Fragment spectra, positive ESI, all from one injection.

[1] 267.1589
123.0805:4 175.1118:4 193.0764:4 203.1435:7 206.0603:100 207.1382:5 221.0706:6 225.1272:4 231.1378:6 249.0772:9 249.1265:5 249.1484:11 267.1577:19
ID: C15H23O4+; most likely C15H22O4 as [M+H]+. No structure assigned. Much of the strong signal is not assigned to this ion. It comes off at 14.8 min.

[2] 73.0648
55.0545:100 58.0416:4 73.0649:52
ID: C4H9O+; most likely C4H8O as [M+H]+. No structure assigned. Confidence 0.95. It comes off at 14.8 min.
Peak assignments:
55.0545 C4H7+ (H2O lost)
73.0649 C4H9O+ (precursor)
Possible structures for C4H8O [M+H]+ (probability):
Butanone, CCC(C)=O, p=0.47
2-methylpropanal, CC(C)C=O, p=0.11
none of these, p=0.42

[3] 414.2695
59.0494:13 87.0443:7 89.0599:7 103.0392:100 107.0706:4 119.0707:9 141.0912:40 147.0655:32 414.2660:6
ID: Tentatively CC(C)(C)OC(=O)COCCOCCOCCOCCOCCOCCO (C18H36O9, [M+NH4]+). Confidence 0.52. It comes off at 14.8 min.
Peak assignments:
59.0494 C3H7O+
87.0443 C4H7O2+
89.0599 C4H9O2+
103.0392 C4H7O3+
107.0706 C4H11O3+
119.0707 C5H11O3+
141.0912 C8H13O2+
147.0655 C6H11O4+
414.2660 C18H40NO9+ (precursor)
Possible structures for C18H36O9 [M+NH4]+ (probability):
CC(C)(C)OC(=O)COCCOCCOCCOCCOCCOCCO, p=0.52
CCCCOC(=O)COCCOCCOCCOCCOCCOCCO, p=0.06
none of these, p=0.42

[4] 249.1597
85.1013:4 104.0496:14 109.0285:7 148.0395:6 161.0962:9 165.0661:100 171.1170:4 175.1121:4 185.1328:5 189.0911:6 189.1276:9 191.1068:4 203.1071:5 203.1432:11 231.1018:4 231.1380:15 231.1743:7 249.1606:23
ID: Best ion formula, uncertain: C14H21N2O2+. Confidence 0.59. It comes off at 14.9 min.
Peak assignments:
85.1013 C6H13+
104.0496 C7H6N+
109.0285 C6H5O2+
148.0395 C8H6NO2+
161.0962 C11H13O+ (C3H8N2O lost)
165.0661 C8H9N2O2+ (C6H12 lost)
171.1170 C13H15+ (CH6N2O2 lost)
175.1121 C12H15O+ (C2H6N2O lost)
189.0911 C12H13O2+ (C2H8N2 lost)
189.1276 C13H17O+ (CH4N2O lost)
191.1068 C12H15O2+ (C2H6N2 lost)
203.1071 C13H15O2+ (CH6N2 lost)
249.1606 C14H21N2O2+ (precursor)

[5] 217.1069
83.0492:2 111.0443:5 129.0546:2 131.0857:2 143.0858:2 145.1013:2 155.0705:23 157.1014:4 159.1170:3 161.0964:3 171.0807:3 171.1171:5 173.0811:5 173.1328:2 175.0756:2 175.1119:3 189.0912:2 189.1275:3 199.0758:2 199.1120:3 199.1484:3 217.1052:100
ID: Small ions: 111.0443 C6H7O2+. Formula candidates: C10H17O5+ 0.29. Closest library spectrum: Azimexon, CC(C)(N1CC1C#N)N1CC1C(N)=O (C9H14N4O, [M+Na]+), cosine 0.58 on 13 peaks; too weak to name it. It comes off at 14.9 min.

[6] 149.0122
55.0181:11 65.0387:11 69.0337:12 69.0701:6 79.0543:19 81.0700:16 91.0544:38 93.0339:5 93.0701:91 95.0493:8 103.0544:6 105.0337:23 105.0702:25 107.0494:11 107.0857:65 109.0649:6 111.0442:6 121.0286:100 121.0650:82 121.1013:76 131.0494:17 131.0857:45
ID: Small ions: 69.0337 C4H5O+, 55.0181 C3H3O+. No formula scored well. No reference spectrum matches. It comes off at 14.9 min.

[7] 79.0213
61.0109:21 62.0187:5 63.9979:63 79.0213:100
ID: [M+H]+ of C2H6OS: Dimethyl sulfoxide, C[S+](C)[O-]. Confidence 0.90. It comes off at 15.0 min.
Peak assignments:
61.0109 C2H5S+ (H2O lost)
79.0213 C2H7OS+ (precursor)
Possible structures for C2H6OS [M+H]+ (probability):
Dimethyl sulfoxide, C[S+](C)[O-], p=0.90
none of these, p=0.10

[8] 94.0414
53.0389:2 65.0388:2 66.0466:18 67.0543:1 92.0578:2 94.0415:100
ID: Precursor loses CO to 66.0466. Small ions: 65.0388 C5H5+, 53.0389 C4H5+. No formula scored well. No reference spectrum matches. It comes off at 15.0 min.

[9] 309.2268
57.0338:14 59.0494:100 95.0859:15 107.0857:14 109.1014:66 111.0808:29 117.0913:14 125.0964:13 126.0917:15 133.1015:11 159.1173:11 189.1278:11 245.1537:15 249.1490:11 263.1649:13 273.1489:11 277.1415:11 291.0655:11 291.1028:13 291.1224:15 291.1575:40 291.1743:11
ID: C15H33O6+; most likely C15H32O6 as [M+H]+. No structure assigned. Confidence 0.81. It comes off at 15.0 min.
Peak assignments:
57.0338 C3H5O+
59.0494 C3H7O+
95.0859 C7H11+
107.0857 C8H11+
109.1014 C8H13+
111.0808 C7H11O+
117.0913 C6H13O2+
125.0964 C8H13O+
133.1015 C10H13+
159.1173 C12H15+
Possible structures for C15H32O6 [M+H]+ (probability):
PPG (5), CC(O)COC(C)COC(C)COC(C)COC(C)CO, p=0.12
none of these, p=0.88

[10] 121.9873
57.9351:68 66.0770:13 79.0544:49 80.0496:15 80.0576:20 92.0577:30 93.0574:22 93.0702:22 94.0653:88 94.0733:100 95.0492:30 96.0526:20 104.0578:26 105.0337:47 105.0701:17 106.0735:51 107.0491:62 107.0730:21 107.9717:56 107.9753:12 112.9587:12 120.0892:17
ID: No formula scored well. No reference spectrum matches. It comes off at 15.0 min.

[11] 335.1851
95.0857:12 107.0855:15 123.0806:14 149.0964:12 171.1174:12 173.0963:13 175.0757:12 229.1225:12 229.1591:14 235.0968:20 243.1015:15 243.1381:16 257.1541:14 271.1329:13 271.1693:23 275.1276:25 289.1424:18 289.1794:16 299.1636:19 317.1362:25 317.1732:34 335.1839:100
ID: Ion formula C19H27O5+; adduct and structure open. This scan alone may not settle the call. Confidence 0.95. It comes off at 15.0 min.
Peak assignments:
95.0857 C7H11+
107.0855 C8H11+
123.0806 C8H11O+
149.0964 C10H13O+
171.1174 C13H15+
173.0963 C12H13O+
175.0757 C11H11O2+
229.1225 C15H17O2+
229.1591 C16H21O+
235.0968 C13H15O4+
243.1381 C16H19O2+ (C3H8O3 lost)
257.1541 C17H21O2+ (C2H6O3 lost)
271.1329 C17H19O3+ (C2H8O2 lost)
271.1693 C18H23O2+ (CH2O2 + H2O lost)
275.1276 C16H19O4+ (C3H8O lost)
289.1424 C17H21O4+ (C2H6O lost)
289.1794 C18H25O3+ (CH2O2 lost)
299.1636 C19H23O3+ (2 H2O lost)
335.1839 C19H27O5+ (precursor)

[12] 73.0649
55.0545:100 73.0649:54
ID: C4H9O+; most likely C4H8O as [M+H]+. No structure assigned. Confidence 0.95. It comes off at 15.0 min.
Peak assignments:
55.0545 C4H7+ (H2O lost)
73.0649 C4H9O+ (precursor)
Possible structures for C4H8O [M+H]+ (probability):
Butanone, CCC(C)=O, p=0.47
2-methylpropanal, CC(C)C=O, p=0.11
none of these, p=0.42

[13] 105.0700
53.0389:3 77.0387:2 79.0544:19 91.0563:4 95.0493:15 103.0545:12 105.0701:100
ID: Ion formula C8H9+; adduct and structure open. It comes off at 15.0 min.

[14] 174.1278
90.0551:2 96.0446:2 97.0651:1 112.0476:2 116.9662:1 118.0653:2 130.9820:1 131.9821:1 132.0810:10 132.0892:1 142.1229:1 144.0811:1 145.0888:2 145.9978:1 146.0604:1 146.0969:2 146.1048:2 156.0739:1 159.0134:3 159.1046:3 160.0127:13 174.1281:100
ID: C12H16N+; most likely C12H15N as [M+H]+. No structure assigned. It comes off at 15.0 min.

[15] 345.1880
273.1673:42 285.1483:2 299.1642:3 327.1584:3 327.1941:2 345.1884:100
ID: C15H30NaO7+; most likely C15H30O7 as [M+Na]+. No structure assigned. This scan alone may not settle the call. Confidence 0.75. It comes off at 15.0 min.
Peak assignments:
273.1673 C12H26NaO5+ (C3H4O2 lost)
345.1884 C15H30NaO7+ (precursor)
Possible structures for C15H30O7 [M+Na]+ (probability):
CCCCOCCOCCOCCOCCOCCC(=O)O, p=0.38
none of these, p=0.62

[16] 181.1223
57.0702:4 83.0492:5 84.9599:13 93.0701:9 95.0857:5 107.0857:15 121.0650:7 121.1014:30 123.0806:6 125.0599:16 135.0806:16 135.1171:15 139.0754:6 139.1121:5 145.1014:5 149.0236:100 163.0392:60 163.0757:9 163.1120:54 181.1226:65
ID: Ion formula C11H17O2+; adduct and structure open. It comes off at 15.0 min.

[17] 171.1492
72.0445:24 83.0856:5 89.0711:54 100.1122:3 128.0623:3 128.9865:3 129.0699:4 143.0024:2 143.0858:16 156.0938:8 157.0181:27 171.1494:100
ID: [M+H]+ of C9H18N2O; a weak lead is 3-Cyclohexyl-1,1-dimethylurea, CN(C)C(=O)NC1CCCCC1 or something close to it. Confidence 0.50. It comes off at 15.1 min.
Peak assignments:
72.0445 C3H6NO+ (C6H13N lost)
83.0856 C6H11+ (C3H8N2O lost)
89.0711 C3H9N2O+ (C6H10 lost)
100.1122 C6H14N+ (C3H5NO lost)
171.1494 C9H19N2O+ (precursor)
Possible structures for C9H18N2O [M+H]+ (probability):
3-Cyclohexyl-1,1-dimethylurea, CN(C)C(=O)NC1CCCCC1, p=0.32
none of these, p=0.68

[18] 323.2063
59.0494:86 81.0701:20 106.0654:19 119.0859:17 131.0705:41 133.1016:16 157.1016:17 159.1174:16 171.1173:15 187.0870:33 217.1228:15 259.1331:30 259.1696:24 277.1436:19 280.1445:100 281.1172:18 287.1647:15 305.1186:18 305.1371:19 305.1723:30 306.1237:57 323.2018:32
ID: Ion formula C15H31O7+; adduct and structure open. This scan alone may not settle the call. It comes off at 15.1 min.

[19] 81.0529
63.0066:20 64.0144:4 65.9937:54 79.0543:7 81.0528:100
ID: Best ion formula, uncertain: C5H6N+. What was isolated is the M+1 isotope of that ion. It comes off at 15.1 min.

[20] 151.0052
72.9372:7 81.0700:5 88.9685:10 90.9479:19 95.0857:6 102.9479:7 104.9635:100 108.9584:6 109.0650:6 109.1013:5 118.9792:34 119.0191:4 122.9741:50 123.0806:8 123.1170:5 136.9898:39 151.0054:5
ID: Likely inorganic or metal-containing ion. Confidence 0.80. It comes off at 15.1 min.

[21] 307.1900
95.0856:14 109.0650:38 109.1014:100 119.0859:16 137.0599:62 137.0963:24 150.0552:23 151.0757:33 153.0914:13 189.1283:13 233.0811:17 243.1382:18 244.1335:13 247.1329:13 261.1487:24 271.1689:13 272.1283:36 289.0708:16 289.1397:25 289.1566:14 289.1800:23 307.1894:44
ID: Best ion formula, uncertain: C18H27O4+. Confidence 0.68. It comes off at 15.1 min.
Peak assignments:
95.0856 C7H11+
109.0650 C7H9O+
109.1014 C8H13+
119.0859 C9H11+
137.0599 C8H9O2+
137.0963 C9H13O+
151.0757 C9H11O2+
153.0914 C9H13O2+
189.1283 C13H17O+
243.1382 C16H19O2+ (C2H8O2 lost)
247.1329 C15H19O3+ (C3H8O lost)
261.1487 C16H21O3+ (C2H6O lost)
271.1689 C18H23O2+ (2 H2O lost)
289.1800 C18H25O3+ (H2O lost)
307.1894 C18H27O4+ (precursor)

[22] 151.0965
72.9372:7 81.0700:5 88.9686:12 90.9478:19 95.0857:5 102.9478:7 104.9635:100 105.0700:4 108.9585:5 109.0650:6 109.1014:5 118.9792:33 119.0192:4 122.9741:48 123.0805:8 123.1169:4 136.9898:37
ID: C6H15O4+; most likely C6H14O4 as [M+H]+. No structure assigned. Much of the strong signal is not assigned to this ion. It comes off at 15.1 min.

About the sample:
Acquired on: Q Exactive HF
Extract: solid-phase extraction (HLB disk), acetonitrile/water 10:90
Setting: river, Luxembourg monitoring
Material: river surface water
Method: LC-HRMS Q Exactive HF, positive mode
Data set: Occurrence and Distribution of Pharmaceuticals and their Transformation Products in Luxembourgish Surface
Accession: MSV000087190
